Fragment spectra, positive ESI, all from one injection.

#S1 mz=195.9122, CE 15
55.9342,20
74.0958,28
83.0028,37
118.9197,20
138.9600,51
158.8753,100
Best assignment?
Reads as inorganic or metal-containing ion. This scan alone may not settle the call. Confidence 0.78. RT 5.6 min.

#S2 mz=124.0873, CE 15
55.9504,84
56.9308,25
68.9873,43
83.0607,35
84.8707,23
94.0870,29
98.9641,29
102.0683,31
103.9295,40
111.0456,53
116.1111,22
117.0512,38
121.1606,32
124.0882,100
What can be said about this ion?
The ion is C6H10N3+. This scan alone may not settle the call. Much of the strong signal is not assigned to this ion. RT 13.1 min.

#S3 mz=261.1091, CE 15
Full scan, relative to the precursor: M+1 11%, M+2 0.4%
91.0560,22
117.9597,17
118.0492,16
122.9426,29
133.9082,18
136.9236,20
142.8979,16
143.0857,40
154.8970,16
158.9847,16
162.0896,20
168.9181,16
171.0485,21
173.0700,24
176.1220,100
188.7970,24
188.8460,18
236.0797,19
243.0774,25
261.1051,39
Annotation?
No formula scored well. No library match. RT 7.2 min.

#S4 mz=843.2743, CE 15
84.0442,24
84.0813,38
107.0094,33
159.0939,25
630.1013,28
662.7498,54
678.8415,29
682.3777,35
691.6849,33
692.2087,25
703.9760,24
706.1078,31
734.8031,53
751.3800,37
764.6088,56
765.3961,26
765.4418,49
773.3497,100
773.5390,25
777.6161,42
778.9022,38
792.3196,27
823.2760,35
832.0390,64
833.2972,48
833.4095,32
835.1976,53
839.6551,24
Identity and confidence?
Neutral losses: HF to 823.2760. No formula scored well. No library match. The spectrum may be mixed. RT 6.9 min.

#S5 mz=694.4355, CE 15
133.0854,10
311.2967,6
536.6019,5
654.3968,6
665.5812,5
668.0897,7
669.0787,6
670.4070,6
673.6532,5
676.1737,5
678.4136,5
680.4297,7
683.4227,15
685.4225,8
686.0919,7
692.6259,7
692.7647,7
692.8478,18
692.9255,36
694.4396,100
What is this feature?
Reads as multiply charged ion. This ion alone may not settle the call. Confidence 0.90. The spectrum may be mixed. RT 9.7 min.

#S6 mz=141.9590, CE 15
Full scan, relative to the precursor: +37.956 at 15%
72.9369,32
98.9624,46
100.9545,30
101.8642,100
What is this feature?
Reads as inorganic or metal-containing ion. This scan alone may not settle the call. Confidence 0.77. RT 13.9 min.

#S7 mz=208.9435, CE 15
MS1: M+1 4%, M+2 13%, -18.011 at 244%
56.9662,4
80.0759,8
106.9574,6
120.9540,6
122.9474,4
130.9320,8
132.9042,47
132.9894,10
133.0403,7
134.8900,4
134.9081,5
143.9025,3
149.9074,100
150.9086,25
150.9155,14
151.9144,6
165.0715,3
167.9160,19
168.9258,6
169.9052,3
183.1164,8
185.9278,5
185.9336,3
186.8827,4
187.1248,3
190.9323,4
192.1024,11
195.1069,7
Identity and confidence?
Reads as inorganic or metal-containing ion. Confidence 0.80. RT 13.8 min.

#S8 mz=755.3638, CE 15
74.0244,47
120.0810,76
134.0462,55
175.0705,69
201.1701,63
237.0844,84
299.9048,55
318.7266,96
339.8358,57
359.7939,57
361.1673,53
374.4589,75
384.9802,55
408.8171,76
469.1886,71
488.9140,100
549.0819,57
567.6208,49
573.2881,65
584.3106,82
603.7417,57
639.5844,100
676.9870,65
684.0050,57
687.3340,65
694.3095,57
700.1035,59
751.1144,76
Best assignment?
Reads as multiply charged ion. This ion alone may not settle the call. Confidence 0.90. The spectrum may be mixed. RT 5.6 min.

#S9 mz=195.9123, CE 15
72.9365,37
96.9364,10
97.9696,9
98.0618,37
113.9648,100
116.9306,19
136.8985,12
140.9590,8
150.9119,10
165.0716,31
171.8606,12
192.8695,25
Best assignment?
Reads as inorganic or metal-containing ion. This scan alone may not settle the call. Confidence 0.78. RT 13.9 min.

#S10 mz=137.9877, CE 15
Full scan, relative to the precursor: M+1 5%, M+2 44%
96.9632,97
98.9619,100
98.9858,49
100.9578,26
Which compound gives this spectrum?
Reads as inorganic or metal-containing ion. Confidence 0.80. RT 5.6 min.

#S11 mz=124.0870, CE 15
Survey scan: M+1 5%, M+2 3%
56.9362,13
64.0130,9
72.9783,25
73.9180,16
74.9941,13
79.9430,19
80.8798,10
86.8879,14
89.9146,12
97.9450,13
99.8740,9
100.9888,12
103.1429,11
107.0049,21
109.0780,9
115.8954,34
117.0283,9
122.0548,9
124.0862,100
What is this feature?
The ion is C6H10N3+. This scan alone may not settle the call. Much of the strong signal is not assigned to this ion. RT 12.9 min.

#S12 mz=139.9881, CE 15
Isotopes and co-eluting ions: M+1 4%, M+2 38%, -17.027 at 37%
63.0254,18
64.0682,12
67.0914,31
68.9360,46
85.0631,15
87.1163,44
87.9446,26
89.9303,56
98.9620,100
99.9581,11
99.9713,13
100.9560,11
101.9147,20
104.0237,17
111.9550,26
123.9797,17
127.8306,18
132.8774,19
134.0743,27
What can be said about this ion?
Reads as inorganic or metal-containing ion. This scan alone may not settle the call. Confidence 0.78. RT 13.6 min.

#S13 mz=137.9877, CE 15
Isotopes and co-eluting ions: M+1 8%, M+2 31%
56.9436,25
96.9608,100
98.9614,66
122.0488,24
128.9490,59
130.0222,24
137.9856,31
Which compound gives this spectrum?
Reads as inorganic or metal-containing ion. This scan alone may not settle the call. Confidence 0.78. RT 13.9 min.

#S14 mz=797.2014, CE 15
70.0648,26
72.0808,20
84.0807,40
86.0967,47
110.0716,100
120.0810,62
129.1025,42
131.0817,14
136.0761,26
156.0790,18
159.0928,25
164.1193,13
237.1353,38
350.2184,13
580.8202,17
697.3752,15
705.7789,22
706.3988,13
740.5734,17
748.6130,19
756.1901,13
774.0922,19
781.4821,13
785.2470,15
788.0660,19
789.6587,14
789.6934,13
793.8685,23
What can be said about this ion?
No formula scored well. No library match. The spectrum may be mixed. RT 6.4 min.

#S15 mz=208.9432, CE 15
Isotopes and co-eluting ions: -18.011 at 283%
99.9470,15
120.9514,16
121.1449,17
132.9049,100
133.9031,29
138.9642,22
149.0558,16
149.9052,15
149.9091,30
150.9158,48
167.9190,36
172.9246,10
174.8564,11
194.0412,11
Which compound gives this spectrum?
Reads as inorganic or metal-containing ion. This scan alone may not settle the call. Confidence 0.78. RT 5.7 min.

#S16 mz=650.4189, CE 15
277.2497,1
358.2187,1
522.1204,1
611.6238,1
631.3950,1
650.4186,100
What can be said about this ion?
Reads as multiply charged ion. This ion alone may not settle the call. Confidence 0.90. The spectrum may be mixed. RT 9.1 min.

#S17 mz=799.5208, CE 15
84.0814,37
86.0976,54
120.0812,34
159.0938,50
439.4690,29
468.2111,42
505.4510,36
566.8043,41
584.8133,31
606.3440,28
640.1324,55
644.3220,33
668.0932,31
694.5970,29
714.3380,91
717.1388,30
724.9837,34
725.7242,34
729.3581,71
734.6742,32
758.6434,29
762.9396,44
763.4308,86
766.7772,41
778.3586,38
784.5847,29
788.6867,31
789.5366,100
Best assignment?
No formula scored well. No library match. The spectrum may be mixed. RT 7.2 min.

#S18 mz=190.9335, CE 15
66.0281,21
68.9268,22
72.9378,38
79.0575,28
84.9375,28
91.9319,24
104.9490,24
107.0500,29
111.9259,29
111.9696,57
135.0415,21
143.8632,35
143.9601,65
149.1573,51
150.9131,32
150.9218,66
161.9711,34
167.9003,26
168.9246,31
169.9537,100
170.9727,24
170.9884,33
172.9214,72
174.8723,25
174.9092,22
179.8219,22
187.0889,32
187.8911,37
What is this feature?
Reads as inorganic or metal-containing ion. This scan alone may not settle the call. Confidence 0.77. RT 13.9 min.

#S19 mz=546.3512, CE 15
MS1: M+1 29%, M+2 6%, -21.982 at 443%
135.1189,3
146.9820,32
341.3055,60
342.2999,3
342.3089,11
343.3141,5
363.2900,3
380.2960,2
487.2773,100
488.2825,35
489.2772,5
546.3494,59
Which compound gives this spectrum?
A weak lead: LPC 18:0, C26H54NO7P, [M+Na]+. Confidence 0.52. RT 9.4 min.
Peak formulas, by exact mass: 146.9820 C2H5NaO4P+; 341.3055 C21H41O3+; 487.2773 C23H45NaO7P+ (loss of C3H9N); 546.3494 precursor

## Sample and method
Acquired on: Waters SYNAPT G2-S
